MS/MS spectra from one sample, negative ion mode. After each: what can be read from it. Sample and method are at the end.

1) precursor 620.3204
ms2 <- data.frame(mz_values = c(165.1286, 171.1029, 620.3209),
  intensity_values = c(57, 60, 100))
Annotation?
Tentative composition C29H51NO11P-.
Annotated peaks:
- m/z 165.1286 C11H17O-
- m/z 171.1029 C9H15O3-
- m/z 620.3209 precursor

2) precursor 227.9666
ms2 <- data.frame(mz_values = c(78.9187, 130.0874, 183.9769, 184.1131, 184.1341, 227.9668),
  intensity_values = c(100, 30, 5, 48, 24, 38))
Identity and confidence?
Ion C8H7BrNO2-, likely [M-H]- of C8H8BrNO2; structure open.

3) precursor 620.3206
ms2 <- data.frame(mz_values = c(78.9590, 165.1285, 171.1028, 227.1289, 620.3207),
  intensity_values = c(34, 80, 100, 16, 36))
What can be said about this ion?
Tentative composition C29H51NO11P-.
Annotated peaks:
- m/z 78.9590 O3P-
- m/z 165.1285 C11H17O-
- m/z 171.1028 C9H15O3-
- m/z 227.1289 C12H19O4-
- m/z 620.3207 precursor

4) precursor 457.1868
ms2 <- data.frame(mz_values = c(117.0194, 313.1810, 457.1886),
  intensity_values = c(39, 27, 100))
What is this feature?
Ion C25H29O8-, likely [M-H]- of C25H30O8; structure open. This scan alone may not settle the call.
Annotated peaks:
- m/z 117.0194 C4H5O4-
- m/z 313.1810 C20H25O3-
- m/z 457.1886 precursor

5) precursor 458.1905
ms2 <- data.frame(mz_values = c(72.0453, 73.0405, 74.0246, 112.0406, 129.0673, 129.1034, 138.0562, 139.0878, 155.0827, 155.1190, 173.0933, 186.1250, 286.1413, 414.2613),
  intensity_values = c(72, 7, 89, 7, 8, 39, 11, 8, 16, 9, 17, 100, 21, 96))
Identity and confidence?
Composition C25H29O8-; not identified further. What was isolated is the M+1 isotope of that ion.

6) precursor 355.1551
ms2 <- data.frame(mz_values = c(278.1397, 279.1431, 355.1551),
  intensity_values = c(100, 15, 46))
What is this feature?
Composition C21H23O5-; not identified further. This scan alone may not settle the call. Much of the strong signal is not assigned to this ion.

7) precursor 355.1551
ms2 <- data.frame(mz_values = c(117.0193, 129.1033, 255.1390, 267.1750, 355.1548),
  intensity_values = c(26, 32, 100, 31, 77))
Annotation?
Tentative composition C21H23O5-.
Annotated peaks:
- m/z 117.0193 C4H5O4-
- m/z 255.1390 C17H19O2-
- m/z 267.1750 C19H23O-
- m/z 355.1548 precursor

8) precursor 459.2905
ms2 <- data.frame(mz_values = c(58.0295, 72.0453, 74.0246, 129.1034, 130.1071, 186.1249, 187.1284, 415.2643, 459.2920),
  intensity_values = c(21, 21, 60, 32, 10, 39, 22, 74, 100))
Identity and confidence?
Ion C22H40N3O7-, likely [M-H]- of C22H41N3O7; structure open. What was isolated is the M+1 isotope of that ion.

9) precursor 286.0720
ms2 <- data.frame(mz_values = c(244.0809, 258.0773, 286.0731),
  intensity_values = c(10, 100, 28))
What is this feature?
Tentative composition C15H12NO5-.
Annotated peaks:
- m/z 258.0773 C14H12NO4-
- m/z 286.0731 precursor

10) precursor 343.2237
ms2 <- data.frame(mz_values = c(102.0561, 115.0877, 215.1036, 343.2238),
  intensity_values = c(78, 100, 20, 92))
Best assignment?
Tentative composition C17H31N2O5-.
Annotated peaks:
- m/z 102.0561 C4H8NO2-
- m/z 115.0877 C5H11N2O-
- m/z 215.1036 C9H15N2O4-
- m/z 343.2238 precursor

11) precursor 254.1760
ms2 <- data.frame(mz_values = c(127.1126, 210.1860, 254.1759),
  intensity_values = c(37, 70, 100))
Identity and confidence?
Ion C14H24NO3-, likely [M-H]- of C14H25NO3; structure open.
Annotated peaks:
- m/z 127.1126 C8H15O-
- m/z 210.1860 C13H24NO-
- m/z 254.1759 precursor

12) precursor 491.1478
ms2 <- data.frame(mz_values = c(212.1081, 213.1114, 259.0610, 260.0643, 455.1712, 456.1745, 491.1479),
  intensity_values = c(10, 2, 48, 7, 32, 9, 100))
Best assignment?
Tentatively Dehydroaustinol, C=C1C2(C=CC(=O)OC2(C)C)CCC2(C)C13OC14C(=O)OC(C)(C(=C)C12C(=O)OC4C)C3O (C25H28O8, [M+Cl]-). Another ion of the same compound would help confirm this.
Annotated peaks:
- m/z 259.0610 C14H11O5-
- m/z 455.1712 C25H27O8-
- m/z 491.1479 precursor

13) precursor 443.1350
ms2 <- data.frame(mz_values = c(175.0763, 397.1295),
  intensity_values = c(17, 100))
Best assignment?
Composition C23H23O9-; not identified further.
Annotated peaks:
- m/z 175.0763 C11H11O2-
- m/z 397.1295 C22H21O7-

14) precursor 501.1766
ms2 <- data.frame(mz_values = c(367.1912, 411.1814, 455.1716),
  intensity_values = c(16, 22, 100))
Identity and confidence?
Composition C26H29O10-; not identified further. Likely class: Furopyrans.
Annotated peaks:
- m/z 367.1912 C23H27O4-
- m/z 411.1814 C24H27O6-
- m/z 455.1716 C25H27O8-

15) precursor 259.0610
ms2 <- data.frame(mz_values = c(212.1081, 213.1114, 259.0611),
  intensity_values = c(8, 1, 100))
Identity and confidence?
Composition C14H11O5-; not identified further. Possibly formed in the source.
